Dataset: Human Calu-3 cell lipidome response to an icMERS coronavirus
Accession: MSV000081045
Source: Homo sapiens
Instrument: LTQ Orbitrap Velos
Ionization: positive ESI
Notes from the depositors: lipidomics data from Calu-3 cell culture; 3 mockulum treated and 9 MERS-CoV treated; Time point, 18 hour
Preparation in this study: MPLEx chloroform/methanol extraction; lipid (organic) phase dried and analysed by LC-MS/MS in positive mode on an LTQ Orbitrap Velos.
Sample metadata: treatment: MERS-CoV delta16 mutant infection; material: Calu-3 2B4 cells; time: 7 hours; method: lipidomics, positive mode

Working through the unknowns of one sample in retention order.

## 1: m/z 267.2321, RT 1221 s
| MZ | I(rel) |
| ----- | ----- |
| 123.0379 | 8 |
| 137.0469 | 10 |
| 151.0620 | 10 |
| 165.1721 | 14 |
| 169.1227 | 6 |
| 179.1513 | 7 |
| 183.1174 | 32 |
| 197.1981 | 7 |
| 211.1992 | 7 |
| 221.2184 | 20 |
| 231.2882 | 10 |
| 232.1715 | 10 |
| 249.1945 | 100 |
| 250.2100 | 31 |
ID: Composition C17H31O2+; not identified further. A better scan would help confirm this. Much of the strong signal is not assigned to this ion.

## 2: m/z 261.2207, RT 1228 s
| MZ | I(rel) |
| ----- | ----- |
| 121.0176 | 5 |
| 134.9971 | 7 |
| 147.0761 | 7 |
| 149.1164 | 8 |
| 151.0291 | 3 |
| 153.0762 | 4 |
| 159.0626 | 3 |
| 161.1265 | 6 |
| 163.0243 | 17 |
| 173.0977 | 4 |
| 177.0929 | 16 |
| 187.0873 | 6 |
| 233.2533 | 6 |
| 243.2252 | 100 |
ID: Composition C18H29O+; not identified further. A better scan would help confirm this. Much of the strong signal is not assigned to this ion.

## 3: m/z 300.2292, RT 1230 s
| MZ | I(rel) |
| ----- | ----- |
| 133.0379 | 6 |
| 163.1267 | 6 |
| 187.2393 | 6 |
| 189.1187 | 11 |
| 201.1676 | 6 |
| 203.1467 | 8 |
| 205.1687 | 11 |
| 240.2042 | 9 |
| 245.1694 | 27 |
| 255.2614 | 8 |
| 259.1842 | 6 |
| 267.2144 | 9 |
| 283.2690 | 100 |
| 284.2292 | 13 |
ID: Composition C18H31NNaO+; not identified further. Another ion of the same compound would help confirm this. Much of the strong signal is not assigned to this ion.

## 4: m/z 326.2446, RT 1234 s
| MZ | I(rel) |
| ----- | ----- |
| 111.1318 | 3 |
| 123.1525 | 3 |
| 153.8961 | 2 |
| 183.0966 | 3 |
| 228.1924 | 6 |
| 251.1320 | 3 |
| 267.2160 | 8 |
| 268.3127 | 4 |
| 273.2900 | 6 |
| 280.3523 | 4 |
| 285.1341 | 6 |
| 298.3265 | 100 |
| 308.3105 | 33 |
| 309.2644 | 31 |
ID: Composition C20H33NNaO+; not identified further. Another ion of the same compound would help confirm this. Much of the strong signal is not assigned to this ion.

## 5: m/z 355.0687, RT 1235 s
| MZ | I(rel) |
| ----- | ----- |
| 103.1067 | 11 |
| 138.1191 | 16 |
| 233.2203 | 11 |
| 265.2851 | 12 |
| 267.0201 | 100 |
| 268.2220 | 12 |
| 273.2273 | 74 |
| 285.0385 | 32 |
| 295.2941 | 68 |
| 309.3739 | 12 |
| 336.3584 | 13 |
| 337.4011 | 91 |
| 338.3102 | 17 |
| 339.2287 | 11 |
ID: Reads as siloxane background ion. A better scan would help confirm this. Confidence 0.93.

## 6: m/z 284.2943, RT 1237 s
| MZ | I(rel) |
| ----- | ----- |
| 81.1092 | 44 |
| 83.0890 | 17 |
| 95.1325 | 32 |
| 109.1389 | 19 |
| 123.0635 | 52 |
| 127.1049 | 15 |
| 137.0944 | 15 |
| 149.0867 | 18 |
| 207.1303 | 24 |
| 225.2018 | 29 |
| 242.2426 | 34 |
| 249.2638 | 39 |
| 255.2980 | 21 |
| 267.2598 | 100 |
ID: Tentative composition C18H38NO+. Much of the strong signal is not assigned to this ion.

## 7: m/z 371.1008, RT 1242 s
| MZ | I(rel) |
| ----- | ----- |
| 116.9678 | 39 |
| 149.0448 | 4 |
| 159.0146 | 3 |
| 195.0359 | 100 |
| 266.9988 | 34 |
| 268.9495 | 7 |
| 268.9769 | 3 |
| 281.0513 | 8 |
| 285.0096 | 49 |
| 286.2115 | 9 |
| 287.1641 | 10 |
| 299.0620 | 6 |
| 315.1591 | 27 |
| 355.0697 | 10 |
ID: Reads as siloxane background ion. Confidence 0.95.

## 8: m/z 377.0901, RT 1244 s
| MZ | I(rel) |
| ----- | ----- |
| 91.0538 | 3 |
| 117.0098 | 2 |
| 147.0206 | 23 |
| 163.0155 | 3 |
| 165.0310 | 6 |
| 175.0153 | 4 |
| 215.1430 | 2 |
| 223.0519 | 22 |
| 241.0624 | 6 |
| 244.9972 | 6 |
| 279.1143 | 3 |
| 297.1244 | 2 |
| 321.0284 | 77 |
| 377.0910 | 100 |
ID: Reads as metal adduct ion. Confidence 0.66.

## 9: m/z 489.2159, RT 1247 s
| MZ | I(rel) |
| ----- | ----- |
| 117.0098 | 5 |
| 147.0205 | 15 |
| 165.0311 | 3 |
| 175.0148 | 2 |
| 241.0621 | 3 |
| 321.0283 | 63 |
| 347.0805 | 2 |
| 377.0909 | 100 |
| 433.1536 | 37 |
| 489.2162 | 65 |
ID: Precursor loses C4H8 to 433.1536. Ranked ion formulas (unconfirmed): C28H35NaO4P+ (score 0.12, explains 97%).

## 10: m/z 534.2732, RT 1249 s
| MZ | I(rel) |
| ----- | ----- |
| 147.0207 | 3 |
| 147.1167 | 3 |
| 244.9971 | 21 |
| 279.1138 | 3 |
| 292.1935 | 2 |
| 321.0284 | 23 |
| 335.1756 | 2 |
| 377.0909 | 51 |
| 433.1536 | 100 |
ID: No annotation.

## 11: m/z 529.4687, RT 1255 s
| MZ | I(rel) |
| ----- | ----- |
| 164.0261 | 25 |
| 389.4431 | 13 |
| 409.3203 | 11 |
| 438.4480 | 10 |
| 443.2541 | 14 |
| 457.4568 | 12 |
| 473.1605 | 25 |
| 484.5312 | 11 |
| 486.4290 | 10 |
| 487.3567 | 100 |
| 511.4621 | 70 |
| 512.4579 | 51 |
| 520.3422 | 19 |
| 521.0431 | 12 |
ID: Tentative composition C32H62N2NaO2+. Another ion of the same compound would help confirm this. Much of the strong signal is not assigned to this ion.

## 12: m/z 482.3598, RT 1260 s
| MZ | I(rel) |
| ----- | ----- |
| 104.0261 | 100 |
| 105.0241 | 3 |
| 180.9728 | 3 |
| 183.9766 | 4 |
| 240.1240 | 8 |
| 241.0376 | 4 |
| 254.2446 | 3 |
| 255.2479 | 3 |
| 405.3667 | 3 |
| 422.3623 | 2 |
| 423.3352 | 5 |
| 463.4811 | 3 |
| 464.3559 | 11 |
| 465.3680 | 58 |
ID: Probably LPC O-16:0, C24H52NO6P, as [M+H]+. A better scan would help confirm this. Confidence 0.78.

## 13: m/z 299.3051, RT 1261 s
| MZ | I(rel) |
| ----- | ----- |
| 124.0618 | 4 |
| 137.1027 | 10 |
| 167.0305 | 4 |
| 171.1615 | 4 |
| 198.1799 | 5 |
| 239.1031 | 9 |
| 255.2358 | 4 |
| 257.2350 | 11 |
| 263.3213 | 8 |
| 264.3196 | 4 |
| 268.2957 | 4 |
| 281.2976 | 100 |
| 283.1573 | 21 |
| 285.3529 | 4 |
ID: Tentative composition C18H39N2O+.

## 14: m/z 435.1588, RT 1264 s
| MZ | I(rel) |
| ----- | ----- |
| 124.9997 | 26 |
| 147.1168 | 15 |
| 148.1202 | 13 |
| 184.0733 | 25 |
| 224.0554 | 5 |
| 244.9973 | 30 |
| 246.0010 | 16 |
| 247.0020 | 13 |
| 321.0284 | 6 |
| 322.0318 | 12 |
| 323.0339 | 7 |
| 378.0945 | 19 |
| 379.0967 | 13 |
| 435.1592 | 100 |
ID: Precursor loses C4H8 to 379.0967. Small ions: 147.1168 C11H15+.

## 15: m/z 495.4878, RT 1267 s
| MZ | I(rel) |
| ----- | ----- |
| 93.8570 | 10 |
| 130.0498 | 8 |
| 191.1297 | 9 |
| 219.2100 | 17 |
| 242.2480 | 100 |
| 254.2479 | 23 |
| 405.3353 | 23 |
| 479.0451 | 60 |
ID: Tentative composition C31H63N2O2+. Confidence 0.66.
Chance of each structure for C31H62N2O2 [M+H]+: N-[(pentadecanoylamino)methyl]pentadecanamide, CCCCCCCCCCCCCCC(=O)NCNC(=O)CCCCCCCCCCCCCC, p=0.50 | none of these, p=0.50
Assigned peaks: 254.2479 = C16H32NO+ | 242.2480 = C15H32NO+ | 219.2100 = C16H27+

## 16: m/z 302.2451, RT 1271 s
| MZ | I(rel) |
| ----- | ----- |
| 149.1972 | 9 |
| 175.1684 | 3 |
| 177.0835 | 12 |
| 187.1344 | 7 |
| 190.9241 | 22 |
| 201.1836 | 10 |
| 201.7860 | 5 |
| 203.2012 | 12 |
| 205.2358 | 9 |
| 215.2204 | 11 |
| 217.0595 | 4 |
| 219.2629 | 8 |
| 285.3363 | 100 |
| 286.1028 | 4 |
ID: Composition C18H33NNaO+; not identified further. Another ion of the same compound would help confirm this. Much of the strong signal is not assigned to this ion.

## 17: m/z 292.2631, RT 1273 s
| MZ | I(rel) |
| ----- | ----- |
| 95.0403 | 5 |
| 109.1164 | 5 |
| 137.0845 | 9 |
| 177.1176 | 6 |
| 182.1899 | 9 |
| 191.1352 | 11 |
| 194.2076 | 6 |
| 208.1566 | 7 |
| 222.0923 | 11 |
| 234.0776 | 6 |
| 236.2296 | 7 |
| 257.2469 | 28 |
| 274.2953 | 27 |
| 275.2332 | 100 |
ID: Tentative composition C19H34NO+.

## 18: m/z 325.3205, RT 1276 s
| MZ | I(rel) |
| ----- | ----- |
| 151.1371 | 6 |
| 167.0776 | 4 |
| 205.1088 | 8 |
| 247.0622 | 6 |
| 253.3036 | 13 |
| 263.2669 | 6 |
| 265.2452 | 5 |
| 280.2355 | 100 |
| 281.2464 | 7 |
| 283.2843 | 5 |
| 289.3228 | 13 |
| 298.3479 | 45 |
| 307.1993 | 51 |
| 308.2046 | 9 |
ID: Tentative composition C20H41N2O+. A better scan would help confirm this. Much of the strong signal is not assigned to this ion.

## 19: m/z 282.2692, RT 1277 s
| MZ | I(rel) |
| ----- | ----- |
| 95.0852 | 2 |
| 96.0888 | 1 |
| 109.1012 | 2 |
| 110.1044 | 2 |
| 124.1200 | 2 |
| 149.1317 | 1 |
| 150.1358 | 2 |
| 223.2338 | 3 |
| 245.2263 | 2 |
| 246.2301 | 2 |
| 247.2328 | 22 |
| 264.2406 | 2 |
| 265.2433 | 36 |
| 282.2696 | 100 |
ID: Precursor loses NH3 to 265.2433, H2O + NH3 to 247.2328.

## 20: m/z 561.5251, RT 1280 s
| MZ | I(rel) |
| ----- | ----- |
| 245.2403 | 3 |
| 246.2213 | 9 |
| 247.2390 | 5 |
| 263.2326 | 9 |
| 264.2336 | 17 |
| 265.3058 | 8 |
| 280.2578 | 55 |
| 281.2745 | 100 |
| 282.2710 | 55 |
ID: Tentative composition C36H67N2O2+. The selected precursor is its M+2 isotope peak.

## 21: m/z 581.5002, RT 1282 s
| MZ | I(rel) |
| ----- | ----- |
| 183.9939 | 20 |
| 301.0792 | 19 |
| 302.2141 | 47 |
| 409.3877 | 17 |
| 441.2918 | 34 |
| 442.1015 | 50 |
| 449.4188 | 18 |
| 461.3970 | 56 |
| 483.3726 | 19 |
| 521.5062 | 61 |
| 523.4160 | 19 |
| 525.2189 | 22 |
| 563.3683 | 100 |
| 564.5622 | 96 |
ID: Tentative composition C36H66N2NaO2+. Another ion of the same compound would help confirm this. Much of the strong signal is not assigned to this ion.

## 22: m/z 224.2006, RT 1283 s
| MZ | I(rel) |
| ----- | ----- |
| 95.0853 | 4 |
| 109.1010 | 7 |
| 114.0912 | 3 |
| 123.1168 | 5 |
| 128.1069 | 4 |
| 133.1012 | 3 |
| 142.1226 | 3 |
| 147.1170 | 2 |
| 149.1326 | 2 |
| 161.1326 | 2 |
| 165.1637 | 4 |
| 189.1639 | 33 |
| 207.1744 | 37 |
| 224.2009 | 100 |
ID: Tentatively the lipid FA 14:2 amide (C14H25NO, [M+H]+). Confidence 0.75.
Assigned peaks: 224.2009 = precursor | 207.1744 = C14H23O+ (loss of NH3) | 189.1639 = C14H21+ (loss of H2O + NH3) | 165.1637 = C12H21+ (loss of C2H5NO) | 161.1326 = C12H17+ (loss of C2H9NO) | 149.1326 = C11H17+ (loss of C3H9NO) | 147.1170 = C11H15+ (loss of C3H11NO) | 142.1226 = C8H16NO+ (loss of C6H10) | 128.1069 = C7H14NO+ (loss of C7H12) | 123.1168 = C9H15+ | 114.0912 = C6H12NO+ | 109.1010 = C8H13+ | 95.0853 = C7H11+

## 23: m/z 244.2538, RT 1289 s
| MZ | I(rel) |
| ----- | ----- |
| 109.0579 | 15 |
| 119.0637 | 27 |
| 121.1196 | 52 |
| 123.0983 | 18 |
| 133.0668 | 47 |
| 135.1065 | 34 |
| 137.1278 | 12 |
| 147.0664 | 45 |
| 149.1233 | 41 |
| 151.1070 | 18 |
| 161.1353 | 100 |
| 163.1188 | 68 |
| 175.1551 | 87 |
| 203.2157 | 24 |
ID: Unknown.

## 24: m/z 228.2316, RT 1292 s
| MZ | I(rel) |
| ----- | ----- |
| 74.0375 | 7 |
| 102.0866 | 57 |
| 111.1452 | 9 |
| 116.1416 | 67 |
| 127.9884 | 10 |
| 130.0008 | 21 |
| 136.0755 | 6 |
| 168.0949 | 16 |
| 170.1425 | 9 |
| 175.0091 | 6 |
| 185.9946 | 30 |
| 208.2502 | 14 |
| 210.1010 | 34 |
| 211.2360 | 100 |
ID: Tentative composition C14H30NO+. A better scan would help confirm this. Much of the strong signal is not assigned to this ion.

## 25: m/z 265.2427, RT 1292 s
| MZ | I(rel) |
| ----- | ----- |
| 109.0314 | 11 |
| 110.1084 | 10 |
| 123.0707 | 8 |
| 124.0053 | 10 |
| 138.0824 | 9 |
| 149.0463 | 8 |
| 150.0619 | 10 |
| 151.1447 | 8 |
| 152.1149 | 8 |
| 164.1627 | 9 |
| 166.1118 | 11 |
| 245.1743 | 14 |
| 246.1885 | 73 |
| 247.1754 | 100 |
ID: No annotation.

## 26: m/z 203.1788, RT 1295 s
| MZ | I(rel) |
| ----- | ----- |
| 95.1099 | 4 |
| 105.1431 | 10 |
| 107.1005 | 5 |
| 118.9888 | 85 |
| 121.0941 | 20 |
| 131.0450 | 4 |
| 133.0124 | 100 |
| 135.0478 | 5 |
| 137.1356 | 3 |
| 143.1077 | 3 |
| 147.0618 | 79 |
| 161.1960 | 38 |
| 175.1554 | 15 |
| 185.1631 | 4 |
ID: Composition C15H23+; not identified further. A better scan would help confirm this. Much of the strong signal is not assigned to this ion.

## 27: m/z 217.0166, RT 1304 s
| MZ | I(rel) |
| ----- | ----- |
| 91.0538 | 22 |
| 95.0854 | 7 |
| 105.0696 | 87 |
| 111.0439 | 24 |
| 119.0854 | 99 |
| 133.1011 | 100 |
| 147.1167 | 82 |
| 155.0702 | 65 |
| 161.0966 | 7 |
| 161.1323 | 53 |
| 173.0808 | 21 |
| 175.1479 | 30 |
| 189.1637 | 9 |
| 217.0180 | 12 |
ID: Small ions: 111.0439 C6H7O2+, 91.0538 C7H7+. Often a marker: 91.0538 (benzyl or tropylium); isomers are possible.

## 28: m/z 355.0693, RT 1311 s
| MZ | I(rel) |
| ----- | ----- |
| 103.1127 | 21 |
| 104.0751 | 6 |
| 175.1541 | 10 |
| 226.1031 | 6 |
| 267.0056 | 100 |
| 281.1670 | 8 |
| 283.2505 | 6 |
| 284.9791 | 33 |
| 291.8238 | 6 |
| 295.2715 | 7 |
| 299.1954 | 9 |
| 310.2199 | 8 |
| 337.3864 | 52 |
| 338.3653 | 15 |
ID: Reads as siloxane background ion. A better scan would help confirm this. Confidence 0.93.

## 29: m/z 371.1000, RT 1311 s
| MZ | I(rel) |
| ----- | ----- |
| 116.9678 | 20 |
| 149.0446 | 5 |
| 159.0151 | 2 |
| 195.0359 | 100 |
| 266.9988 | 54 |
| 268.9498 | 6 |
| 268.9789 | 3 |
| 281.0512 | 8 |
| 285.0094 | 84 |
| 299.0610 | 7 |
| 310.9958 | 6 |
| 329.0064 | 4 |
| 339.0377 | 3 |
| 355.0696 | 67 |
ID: Reads as siloxane background ion. Confidence 0.95.
